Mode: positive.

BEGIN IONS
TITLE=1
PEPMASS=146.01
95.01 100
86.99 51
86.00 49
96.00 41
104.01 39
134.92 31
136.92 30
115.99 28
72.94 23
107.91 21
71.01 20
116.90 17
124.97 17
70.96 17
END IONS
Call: Likely inorganic or metal-containing ion. A better scan would help confirm this. Eluted at 226 s.

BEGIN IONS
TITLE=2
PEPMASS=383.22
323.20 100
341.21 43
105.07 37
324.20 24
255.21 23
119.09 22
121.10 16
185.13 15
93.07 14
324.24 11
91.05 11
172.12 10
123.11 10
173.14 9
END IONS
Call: Ion C22H32NaO4+, likely [M+Na]+ of C22H32O4; structure open. Eluted at 254 s.
Candidates for C22H32O4 [M+Na]+, with the chance of each: C=CC1(C)CC2=CCC3C(C)(C(=O)O)CCCC3(C)C2CC1OC(C)=O 47% | 12-Acetoxyabietic acid, CC(=O)OC1CC2C(=CCC3C(C)(C(=O)O)CCCC23C)C=C1C(C)C 4% | other 49%

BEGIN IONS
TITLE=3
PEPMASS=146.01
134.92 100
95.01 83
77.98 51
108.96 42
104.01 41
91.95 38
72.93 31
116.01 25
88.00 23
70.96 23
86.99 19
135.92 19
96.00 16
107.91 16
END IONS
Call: Likely inorganic or metal-containing ion. A better scan would help confirm this. Eluted at 151 s.

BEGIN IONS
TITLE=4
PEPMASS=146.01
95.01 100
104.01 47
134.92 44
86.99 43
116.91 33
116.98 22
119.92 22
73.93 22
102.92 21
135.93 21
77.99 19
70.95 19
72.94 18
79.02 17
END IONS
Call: Likely inorganic or metal-containing ion. A better scan would help confirm this. Eluted at 197 s.

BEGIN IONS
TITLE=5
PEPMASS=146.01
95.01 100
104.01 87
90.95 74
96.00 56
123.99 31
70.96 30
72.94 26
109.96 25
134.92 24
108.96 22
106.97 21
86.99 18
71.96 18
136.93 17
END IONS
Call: Likely inorganic or metal-containing ion. A better scan would help confirm this. Eluted at 139 s.

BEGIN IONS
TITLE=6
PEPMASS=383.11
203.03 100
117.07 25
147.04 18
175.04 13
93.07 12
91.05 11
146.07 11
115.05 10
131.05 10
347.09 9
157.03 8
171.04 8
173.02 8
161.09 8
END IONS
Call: Ion C21H19O7+, likely [M+H]+ of C21H18O7; structure open. Eluted at 181 s.
Candidates for C21H18O7 [M+H]+, with the chance of each: CC1=CC(CC2(C)OC2COc2c3occc3cc3ccc(=O)oc23)OC1=O 26% | other 74%

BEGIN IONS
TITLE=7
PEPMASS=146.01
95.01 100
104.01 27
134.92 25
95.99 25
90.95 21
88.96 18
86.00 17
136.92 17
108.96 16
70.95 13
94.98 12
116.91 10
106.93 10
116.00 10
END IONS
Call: Likely inorganic or metal-containing ion. A better scan would help confirm this. Eluted at 168 s.

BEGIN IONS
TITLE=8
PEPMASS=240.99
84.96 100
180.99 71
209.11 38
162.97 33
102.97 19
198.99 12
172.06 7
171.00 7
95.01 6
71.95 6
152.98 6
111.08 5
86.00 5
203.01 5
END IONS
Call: Likely inorganic or metal-containing ion. Eluted at 175 s.

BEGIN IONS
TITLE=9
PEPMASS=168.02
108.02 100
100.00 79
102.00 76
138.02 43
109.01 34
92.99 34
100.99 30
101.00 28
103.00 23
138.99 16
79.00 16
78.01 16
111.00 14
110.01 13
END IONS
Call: Reads as magnesium adduct ion (MgC5H8N2OS+). Eluted at 160 s.

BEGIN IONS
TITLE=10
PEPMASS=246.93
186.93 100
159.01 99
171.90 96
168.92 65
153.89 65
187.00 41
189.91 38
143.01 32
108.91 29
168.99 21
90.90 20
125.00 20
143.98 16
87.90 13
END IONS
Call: Likely inorganic or metal-containing ion. A better scan would help confirm this. Eluted at 216 s.

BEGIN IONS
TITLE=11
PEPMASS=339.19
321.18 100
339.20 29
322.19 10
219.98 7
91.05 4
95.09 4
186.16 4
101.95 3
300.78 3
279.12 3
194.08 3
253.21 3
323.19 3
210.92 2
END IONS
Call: Best ion formula, uncertain: C20H28NaO3+. This ion alone may not settle the call. Eluted at 222 s.

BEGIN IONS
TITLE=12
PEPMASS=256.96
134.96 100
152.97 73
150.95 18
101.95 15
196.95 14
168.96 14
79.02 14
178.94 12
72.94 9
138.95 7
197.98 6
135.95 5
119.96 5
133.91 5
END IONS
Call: Likely inorganic or metal-containing ion. Eluted at 130 s.

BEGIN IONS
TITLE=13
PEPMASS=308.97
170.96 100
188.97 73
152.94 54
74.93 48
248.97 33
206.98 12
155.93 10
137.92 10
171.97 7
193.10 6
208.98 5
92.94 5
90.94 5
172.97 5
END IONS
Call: Likely inorganic or metal-containing ion. Eluted at 217 s.

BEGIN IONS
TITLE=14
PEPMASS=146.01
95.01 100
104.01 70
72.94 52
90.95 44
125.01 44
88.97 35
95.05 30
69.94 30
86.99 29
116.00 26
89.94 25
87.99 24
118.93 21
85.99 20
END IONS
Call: Likely inorganic or metal-containing ion. A better scan would help confirm this. Eluted at 228 s.

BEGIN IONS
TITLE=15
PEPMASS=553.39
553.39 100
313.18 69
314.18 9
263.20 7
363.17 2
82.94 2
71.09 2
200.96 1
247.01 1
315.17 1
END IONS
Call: Best ion formula, uncertain: C30H58NaO5S+. Eluted at 350 s.
Candidates for C30H58O5S [M+Na]+, with the chance of each: Didodecyl 3,3'-sulphinylbispropionate, CCCCCCCCCCCCOC(=O)CC[S+]([O-])CCC(=O)OCCCCCCCCCCCC 37% | other 63%

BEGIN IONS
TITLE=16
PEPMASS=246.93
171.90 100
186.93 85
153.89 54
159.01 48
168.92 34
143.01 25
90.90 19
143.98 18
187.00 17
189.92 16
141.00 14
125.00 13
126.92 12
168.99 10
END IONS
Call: Likely inorganic or metal-containing ion. A better scan would help confirm this. Eluted at 215 s.

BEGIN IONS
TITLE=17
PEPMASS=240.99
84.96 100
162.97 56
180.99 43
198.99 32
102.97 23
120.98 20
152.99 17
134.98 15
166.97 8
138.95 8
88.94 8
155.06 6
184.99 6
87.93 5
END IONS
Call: Likely inorganic or metal-containing ion. Eluted at 162 s.

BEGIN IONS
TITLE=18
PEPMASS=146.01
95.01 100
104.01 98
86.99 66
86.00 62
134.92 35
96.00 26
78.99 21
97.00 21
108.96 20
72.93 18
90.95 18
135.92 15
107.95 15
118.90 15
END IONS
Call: Likely inorganic or metal-containing ion. A better scan would help confirm this. Eluted at 229 s.

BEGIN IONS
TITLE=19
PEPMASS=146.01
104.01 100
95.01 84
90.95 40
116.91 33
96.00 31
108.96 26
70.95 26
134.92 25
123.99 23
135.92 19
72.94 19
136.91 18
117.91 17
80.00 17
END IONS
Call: Likely inorganic or metal-containing ion. A better scan would help confirm this. Eluted at 153 s.

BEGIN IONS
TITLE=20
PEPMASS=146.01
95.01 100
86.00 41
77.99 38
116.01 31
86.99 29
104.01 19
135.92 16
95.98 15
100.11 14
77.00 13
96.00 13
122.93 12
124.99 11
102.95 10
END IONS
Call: Likely inorganic or metal-containing ion. A better scan would help confirm this. Eluted at 243 s.

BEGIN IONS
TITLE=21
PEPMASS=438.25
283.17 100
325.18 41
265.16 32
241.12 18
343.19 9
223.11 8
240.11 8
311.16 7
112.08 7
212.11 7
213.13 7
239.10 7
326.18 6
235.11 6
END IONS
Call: The ion is C23H36NO7+. Eluted at 193 s.

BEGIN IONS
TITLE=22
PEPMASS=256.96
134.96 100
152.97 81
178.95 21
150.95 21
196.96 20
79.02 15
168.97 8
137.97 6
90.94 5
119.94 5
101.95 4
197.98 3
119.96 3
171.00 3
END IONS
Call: Likely inorganic or metal-containing ion. Eluted at 129 s.

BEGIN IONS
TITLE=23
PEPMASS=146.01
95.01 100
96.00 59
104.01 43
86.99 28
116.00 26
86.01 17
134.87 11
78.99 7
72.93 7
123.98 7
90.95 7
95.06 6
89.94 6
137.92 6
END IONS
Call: Likely inorganic or metal-containing ion. A better scan would help confirm this. Eluted at 242 s.

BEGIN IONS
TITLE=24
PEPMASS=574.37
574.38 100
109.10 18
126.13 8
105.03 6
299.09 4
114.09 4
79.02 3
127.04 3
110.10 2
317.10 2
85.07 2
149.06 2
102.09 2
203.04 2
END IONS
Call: Best ion formula, uncertain: C33H52NO7+. A better scan would help confirm this. Eluted at 151 s.
Candidates for C33H51NO7 [M+H]+, with the chance of each: CC1=C2CC3C(CC=C4CC(OC5C(O)OC(CO)C(O)C5O)CCC43C)C2CCC12OC1CC(C)CNC1C2C 25% | Veratrosine, CC1=C2CC3C(CC=C4CC(OC5OC(CO)C(O)C(O)C5O)CCC43C)C2CCC12OC1CC(C)CNC1C2C 11% | other 64%

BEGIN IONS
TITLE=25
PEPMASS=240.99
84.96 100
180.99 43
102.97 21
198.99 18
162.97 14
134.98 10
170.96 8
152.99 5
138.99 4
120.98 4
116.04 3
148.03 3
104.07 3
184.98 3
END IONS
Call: Likely inorganic or metal-containing ion. Eluted at 128 s.

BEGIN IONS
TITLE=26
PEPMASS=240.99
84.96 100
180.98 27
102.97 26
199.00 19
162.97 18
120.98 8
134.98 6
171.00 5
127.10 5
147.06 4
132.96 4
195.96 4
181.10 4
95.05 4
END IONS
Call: Likely inorganic or metal-containing ion. Eluted at 159 s.

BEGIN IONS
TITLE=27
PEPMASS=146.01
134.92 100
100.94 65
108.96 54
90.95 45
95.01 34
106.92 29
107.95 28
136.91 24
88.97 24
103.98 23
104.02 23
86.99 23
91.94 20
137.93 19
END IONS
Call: Likely inorganic or metal-containing ion. A better scan would help confirm this. Eluted at 167 s.

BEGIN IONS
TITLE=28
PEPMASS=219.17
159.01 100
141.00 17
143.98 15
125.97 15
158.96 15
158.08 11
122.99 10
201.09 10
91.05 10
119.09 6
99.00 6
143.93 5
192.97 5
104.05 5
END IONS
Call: The ion is C15H23O+. A better scan would help confirm this. Eluted at 169 s.

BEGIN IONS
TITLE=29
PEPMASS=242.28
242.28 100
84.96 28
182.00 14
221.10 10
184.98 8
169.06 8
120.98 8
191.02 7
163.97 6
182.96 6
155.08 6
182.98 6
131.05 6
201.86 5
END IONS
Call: Best ion formula, uncertain: C16H36N+. A better scan would help confirm this. Eluted at 231 s.

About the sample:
MS platform: Maxis II HD Bruker q-TOF
Run type: standard
Dataset: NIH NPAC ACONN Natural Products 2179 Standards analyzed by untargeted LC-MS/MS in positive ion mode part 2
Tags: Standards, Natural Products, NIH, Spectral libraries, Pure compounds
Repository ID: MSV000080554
